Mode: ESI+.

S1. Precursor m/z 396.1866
246.134 100 "C11H20NO5+ loss of C5H10O5"
200.128 85 "C10H18NO3+ loss of C6H12O7"
228.122 28 "C11H18NO4+ loss of C5H12O6"
218.139 18 "C10H20NO4+ loss of C6H10O6"
247.137 14
332.169 13 "C15H26NO7+ loss of CH2O2 + H2O"
201.132 11
182.117 11 "C10H16NO2+"
131.059 7
210.112 6 "C11H16NO3+ loss of C5H14O7"
Result: C16H30NO10+; most likely C16H29NO10 as [M+H]+. No structure assigned. It comes off at 0.9 min.

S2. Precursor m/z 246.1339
200.128 100 "C10H18NO3+ loss of CH2O2"
131.058 37
86.095 35
87.032 34
84.080 34 "C5H10N+ loss of C6H10O5"
182.116 23 "C10H16NO2+ loss of CH2O2 + H2O"
228.123 20 "C11H18NO4+ loss of H2O"
86.060 15 "C4H8NO+ loss of C7H12O4"
201.128 14
100.048 11
Result: C11H20NO5+; most likely C11H19NO5 as [M+H]+. No structure assigned. Likely class: Carboxylic acids and derivatives. It comes off at 0.9 min.

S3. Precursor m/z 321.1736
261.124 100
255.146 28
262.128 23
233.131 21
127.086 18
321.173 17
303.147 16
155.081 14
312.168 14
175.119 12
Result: No formula scored well. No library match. It comes off at 1.0 min.

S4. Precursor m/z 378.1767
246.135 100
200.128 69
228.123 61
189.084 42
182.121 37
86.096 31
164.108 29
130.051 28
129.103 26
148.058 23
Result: Tentative composition C16H28NO9+. This scan alone may not settle the call. It comes off at 1.0 min.

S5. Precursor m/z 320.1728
261.124 100 "C14H17N2O3+ loss of CH5N3"
233.129 40 "C13H17N2O2+ loss of C2H5N3O"
320.174 38 "C15H22N5O3+ precursor"
98.060 24 "C5H8NO+"
262.128 19
136.076 18 "C8H10NO+ loss of C7H12N4O2"
303.144 14 "C15H19N4O3+ loss of NH3"
155.080 14 "C5H9N5O+•"
84.080 13 "C5H10N+"
171.077 10
Result: [M+H]+ of C15H21N5O3; a weak lead is N=C(N)NCCCC1NC(=O)C(Cc2ccc(O)cc2)NC1=O or something close to it. It comes off at 1.0 min.
Candidates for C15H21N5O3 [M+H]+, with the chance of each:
- N=C(N)NCCCC1NC(=O)C(Cc2ccc(O)cc2)NC1=O: 0.63
- something else: 0.37

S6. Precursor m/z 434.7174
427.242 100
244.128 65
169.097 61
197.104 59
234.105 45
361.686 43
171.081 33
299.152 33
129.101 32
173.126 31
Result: No formula scored well. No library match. It comes off at 1.0 min.

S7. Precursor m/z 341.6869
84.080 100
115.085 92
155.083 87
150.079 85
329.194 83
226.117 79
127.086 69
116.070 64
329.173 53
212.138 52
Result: By mass alone: 116.070 C5H10NO2+, 84.080 C5H10N+. Often a marker: 84.080 (lysine or pipecolate immonium); isomers are possible. No formula scored well. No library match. It comes off at 1.0 min.

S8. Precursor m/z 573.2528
387.188 100
217.119 67
416.176 34 "C16H26N5O8+ loss of C7H11NO3"
171.076 28 "C7H11N2O3+"
189.087 22
127.085 21
245.112 19 "C10H17N2O5+"
274.147 18 "C19H18N2+•"
159.076 18 "C6H11N2O3+"
302.131 18
Result: C23H37N6O11+; most likely C23H36N6O11 as [M+H]+. No structure assigned. Likely class: Carboxylic acids and derivatives. This scan alone may not settle the call. It comes off at 1.0 min.
Candidates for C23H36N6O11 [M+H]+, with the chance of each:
- CC(O)C(NC(=O)C1CCCN1C(=O)CNC(=O)C1CC(O)CN1C(=O)C(CCC(=O)O)NC(=O)CN)C(=O)O (in silico): 0.15
- something else: 0.85

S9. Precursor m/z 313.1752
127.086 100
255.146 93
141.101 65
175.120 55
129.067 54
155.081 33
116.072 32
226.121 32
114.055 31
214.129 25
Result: By mass alone: 127.086 C6H11N2O+, 114.055 C5H8NO2+. Formula candidates: C15H25N2O5+ (65% of fragment height). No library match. It comes off at 1.0 min.

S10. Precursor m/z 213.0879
125.071 100 "C6H9N2O+ loss of C3H4O3"
195.077 20 "C9H11N2O3+ loss of H2O"
153.065 15 "C7H9N2O2+ loss of C2H4O2"
116.070 11 "C5H10NO2+ loss of C4H3NO2"
138.128 7
110.074 6
98.061 4
122.064 4
Result: [M+H]+ of C9H12N2O4; a weak lead is O=C(O)CC1NC(=O)C2CCCN2C1=O or something close to it. Likely class: Carboxylic acids and derivatives. It comes off at 1.0 min.
Candidates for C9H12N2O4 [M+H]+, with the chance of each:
- O=C(O)CC1NC(=O)C2CCCN2C1=O: 0.50
- something else: 0.50

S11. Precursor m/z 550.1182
112.051 100 "C4H6N3O+"
97.028 18 "C5H5O2+"
129.102 12 "C6H13N2O+"
113.055 11
377.104 10
114.059 7
186.128 6 "C13H16N+"
152.056 6
347.059 6
286.059 5 "C10H13N3O5P+"
Result: Tentative composition C18H25N5O13P+. It comes off at 1.0 min.
Candidates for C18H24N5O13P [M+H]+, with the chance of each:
- Nc1ccn(C2OC(CO)C(OP(=O)(O)OCC3OC(n4ccc(=O)[nH]c4=O)C(O)C3O)C2O)c(=O)n1: 0.32
- Nc1ccn(C2OC(COP(=O)(O)OC3C(CO)OC(n4ccc(=O)[nH]c4=O)C3O)C(O)C2O)c(=O)n1: 0.13
- Nc1ccn(C2OC(COP(=O)(O)OC3C(O)C(CO)OC3n3ccc(=O)[nH]c3=O)C(O)C2O)c(=O)n1: 0.04
- something else: 0.51

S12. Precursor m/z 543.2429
187.107 100 "C8H15N2O3+"
357.181 96 "C20H25N2O4+ loss of C2H10N4O6"
188.112 40
155.081 27 "C7H11N2O2+"
228.103 26
171.075 25 "C7H11N2O3+"
415.187 24
86.064 23
244.131 22
173.091 21 "C7H13N2O3+"
Result: C22H35N6O10+; most likely C22H34N6O10 as [M+H]+. No structure assigned. This scan alone may not settle the call. It comes off at 1.0 min.

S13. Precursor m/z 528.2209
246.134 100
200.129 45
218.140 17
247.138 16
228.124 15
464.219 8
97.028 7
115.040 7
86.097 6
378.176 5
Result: By mass alone: 115.040 C5H7O3+, 86.097 C5H12N+. No formula scored well. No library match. It comes off at 1.0 min.

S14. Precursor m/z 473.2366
187.108 100 "C8H15N2O3+"
244.130 39
345.177 24
286.140 23
212.102 21 "C9H14N3O3+"
184.108 19 "C8H14N3O2+"
129.098 18
127.088 13
260.158 12
155.082 12 "C7H11N2O2+"
Result: Tentative composition C19H33N6O8+. This spectrum alone may not be enough to confirm it. It comes off at 1.1 min.

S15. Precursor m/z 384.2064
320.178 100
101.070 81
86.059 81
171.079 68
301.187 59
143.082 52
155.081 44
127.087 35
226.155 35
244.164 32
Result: By mass alone: 127.087 C6H11N2O+, 101.070 C4H9N2O+, 86.059 C4H8NO+. No formula scored well. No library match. It comes off at 1.1 min.

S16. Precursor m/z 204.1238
98.096 100 "C6H12N+ loss of C3H6O4"
158.118 54 "C8H16NO2+ loss of CH2O2"
112.114 29
125.041 17
99.096 16
130.067 16
116.111 14
109.074 12
119.085 11
115.026 11
Result: Tentative composition C9H18NO4+. Likely class: Carboxylic acids and derivatives. It comes off at 1.1 min.

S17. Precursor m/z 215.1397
116.070 100 "C5H10NO2+ loss of C5H9NO"
125.070 63 "C6H9N2O+ loss of C4H10O2"
127.089 33
85.040 25 "C3H5N2O+ loss of C7H14O2"
99.089 20
168.017 19
169.059 16
167.093 15 "C9H13NO2+•"
94.065 14 "C6H8N+ loss of C4H11NO3"
172.140 14
Result: Tentative composition C10H19N2O3+. It comes off at 1.1 min.

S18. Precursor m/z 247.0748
126.037 100 "C6H8NS+ loss of C3H7NO4"
144.048 24
116.016 23 "C4H6NOS+ loss of C5H9NO3"
229.065 23
247.077 21
166.085 21 "C9H12NO2+ loss of H3NO2S"
127.043 19
86.095 17 "C5H12N+ loss of C4H3NO4S"
127.020 17 "C6H7OS+ loss of C3H8N2O3"
120.078 16
Result: Tentative composition C9H15N2O4S+. This scan alone may not settle the call. It comes off at 1.1 min.

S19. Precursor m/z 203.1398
86.096 100 "C5H12N+ loss of C4H7NO3"
132.101 37 "C6H14NO2+ loss of C3H5NO"
88.932 19
118.916 15
126.057 14
99.092 14 "C5H11N2+ loss of C4H8O3"
97.994 13
132.960 13
158.082 12
77.040 11
Result: C9H19N2O3+; most likely C9H18N2O3 as [M+H]+. No structure assigned. Likely class: Carboxylic acids and derivatives. This scan alone may not settle the call. It comes off at 1.2 min.
Candidates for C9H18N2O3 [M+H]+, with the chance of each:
- Ala-Ile, CCC(C)C(NC(=O)C(C)N)C(=O)O: 0.07
- Ala-Leu, CC(C)CC(NC(=O)C(C)N)C(=O)O: 0.07
- Leu-ala, CC(C)CC(N)C(=O)NC(C)C(=O)O: 0.04
- something else: 0.82

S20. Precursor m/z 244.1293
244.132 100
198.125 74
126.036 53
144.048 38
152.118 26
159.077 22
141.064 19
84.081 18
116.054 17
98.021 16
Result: By mass alone: 84.081 C5H10N+. Often a marker: 84.081 (lysine or pipecolate immonium); isomers are possible. No formula scored well. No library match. It comes off at 1.2 min.

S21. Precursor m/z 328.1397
120.080 100 "C8H10N+"
166.088 34
264.123 13 "C14H18NO4+ loss of CH2O2 + H2O"
110.072 9
131.049 8 "C9H7O+ loss of C6H15NO6"
132.081 6 "C9H10N+ loss of C6H12O7"
178.087 6
173.092 4
103.053 4 "C8H7+"
310.127 4 "C15H20NO6+ loss of H2O"
Result: C15H22NO7+; most likely C15H21NO7 as [M+H]+. No structure assigned. Likely class: Carboxylic acids and derivatives. It comes off at 1.2 min.

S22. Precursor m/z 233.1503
86.097 100 "C5H12N+ loss of C5H9NO4"
84.080 49 "C5H10N+ loss of C5H11NO4"
83.062 14
170.913 13
88.038 12 "C3H6NO2+ loss of C7H15NO2"
135.025 11
151.121 11
158.068 11
129.104 11
196.101 10
Result: C10H21N2O4+; most likely C10H20N2O4 as [M+H]+. No structure assigned. Likely class: Carboxylic acids and derivatives. This scan alone may not settle the call. It comes off at 1.2 min.

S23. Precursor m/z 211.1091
121.064 100 "C8H9O+ loss of C2H6N2O2"
114.056 59 "C5H8NO2+ loss of C5H7NO"
93.071 55 "C7H9+ loss of C3H6N2O3"
98.059 51 "C5H8NO+ loss of C5H7NO2"
103.055 43 "C8H7+ loss of C2H8N2O3"
84.960 39
91.055 23 "C7H7+ loss of C3H8N2O3"
122.066 19
154.073 18 "C7H10N2O2+•"
111.069 17
Result: C10H15N2O3+; most likely C10H14N2O3 as [M+H]+. No structure assigned. This scan alone may not settle the call. It comes off at 1.2 min.

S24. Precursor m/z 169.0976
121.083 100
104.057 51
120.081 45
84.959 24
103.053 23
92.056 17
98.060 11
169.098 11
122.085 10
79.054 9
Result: Tentative composition C8H13N2O2+. It comes off at 1.2 min.

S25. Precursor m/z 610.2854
286.138 100
127.087 50 "C6H11N2O+"
456.207 50 "C19H30N5O8+ loss of C7H10N2O2"
155.085 36 "C12H11+"
136.059 34
422.197 32
287.155 26
189.087 25
86.059 20 "C4H8NO+"
545.696 18
Result: Tentative composition C26H40N7O10+. This scan alone may not settle the call. It comes off at 1.2 min.
Candidates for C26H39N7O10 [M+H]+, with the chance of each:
- NCC(=O)N1CCCC1C(=O)N1CC(O)CC1C(=O)NCC(=O)N1CCCC1C(=O)N1CC(O)CC1C(=O)NCC(=O)O: 0.25
- something else: 0.75

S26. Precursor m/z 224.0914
132.081 100 "C9H10N+ loss of C2H4O4"
178.085 35 "C10H12NO2+ loss of CH2O2"
120.080 33 "C8H10N+ loss of C3H4O4"
141.955 22
106.073 21
134.095 21 "C9H12N+ loss of C2H2O4"
108.055 18
133.084 17
117.060 16
105.070 14 "C8H9+ loss of C3H5NO4"
Result: C11H14NO4+; most likely C11H13NO4 as [M+H]+. No structure assigned. It comes off at 1.2 min.

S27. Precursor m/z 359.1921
189.087 100 "C7H13N2O4+ loss of C8H14N2O2"
86.060 52 "C4H8NO+"
143.118 30 "C7H15N2O+"
129.105 29
86.096 17 "C5H12N+"
110.071 16 "C5H8N3+"
136.085 15
203.101 13 "C8H15N2O4+ loss of C7H12N2O2"
84.079 13
194.139 13 "C8H20NO4+ loss of C7H7N3O2"
Result: Tentative composition C15H27N4O6+. This scan alone may not settle the call. It comes off at 1.3 min.
Candidates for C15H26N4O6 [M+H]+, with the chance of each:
- CCC(C)C(NC(=O)CNC(=O)CNC(=O)C(C)NC(C)=O)C(=O)O (in silico): 0.08
- COC(=O)C(C)NC(=O)C(C)NC(=O)C(C)NC(=O)C(C)NC(C)=O: 0.03
- something else: 0.89

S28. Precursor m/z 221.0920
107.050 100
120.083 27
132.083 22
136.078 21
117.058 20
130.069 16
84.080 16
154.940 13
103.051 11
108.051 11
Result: C11H13N2O3+; most likely C11H12N2O3 as [M+H]+. No structure assigned. It comes off at 1.3 min.

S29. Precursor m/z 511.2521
127.087 100 "C6H11N2O+"
155.082 75 "C7H11N2O2+"
187.108 45 "C8H15N2O3+"
268.129 36 "C12H18N3O4+"
454.237 35
511.247 25 "C22H35N6O8+ precursor"
156.085 23
357.175 20 "C15H25N4O6+ loss of C7H10N2O2"
231.118 17 "C7H15N6O3+"
358.178 16
Result: Tentative composition C22H35N6O8+. This scan alone may not settle the call. It comes off at 1.3 min.
Candidates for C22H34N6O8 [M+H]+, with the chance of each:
- CC(NC(=O)C1CCCN1C(=O)CNC(=O)C1CC(O)CN1C(=O)C1CCCN1C(=O)CN)C(=O)O: 0.13
- something else: 0.87

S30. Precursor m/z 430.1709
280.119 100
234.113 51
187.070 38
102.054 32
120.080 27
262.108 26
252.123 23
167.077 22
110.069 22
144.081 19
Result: Composition C19H28NO10+; not identified further. This scan alone may not settle the call. It comes off at 1.3 min.

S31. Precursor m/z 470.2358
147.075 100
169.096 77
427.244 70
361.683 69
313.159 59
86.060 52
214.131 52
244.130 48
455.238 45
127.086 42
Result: By mass alone: 86.060 C4H8NO+. No formula scored well. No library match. It comes off at 1.3 min.

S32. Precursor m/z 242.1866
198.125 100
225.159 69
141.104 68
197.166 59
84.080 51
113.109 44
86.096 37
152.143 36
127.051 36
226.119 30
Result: Tentative composition C12H24N3O2+. This scan alone may not settle the call. It comes off at 1.3 min.

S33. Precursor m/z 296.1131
120.079 100
250.107 100 "C13H16NO4+ loss of CH2O2"
234.112 96 "C13H16NO3+ loss of CH2O3"
136.063 79
131.054 55
144.079 54
204.101 48 "C12H14NO2+ loss of C2H4O4"
87.032 48
232.098 46 "C13H14NO3+ loss of CH2O2 + H2O"
91.053 44
Result: C14H18NO6+; most likely C14H17NO6 as [M+H]+. No structure assigned. It comes off at 1.3 min.
Candidates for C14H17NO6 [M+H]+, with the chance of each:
- 2-[[(1R)-1-carboxy-2-phenylethyl]amino]pentanedioic acid, O=C(O)CCC(NC(Cc1ccccc1)C(=O)O)C(=O)O: 0.19
- something else: 0.81

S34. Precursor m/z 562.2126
280.119 100 "C14H18NO5+"
262.108 54
234.112 22 "C13H16NO3+"
281.121 20
544.207 15
115.039 13 "C5H7O3+"
141.100 12
91.053 12 "C7H7+"
97.029 12 "C5H5O2+"
244.093 11 "C11H16O6+•"
Result: Tentative composition C24H36NO14+. This scan alone may not settle the call. It comes off at 1.3 min.

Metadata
Species: Fusobacterium nucleatum
MS platform: maXis
Material: bacterial culture
Method: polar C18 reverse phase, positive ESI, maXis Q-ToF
Extract: methanol
Medium: fecal culture medium with bile salts
Strain: Fusobacterium nucleatum subsp. polymorphum F0401
Time: 72 h anaerobic incubation
Study: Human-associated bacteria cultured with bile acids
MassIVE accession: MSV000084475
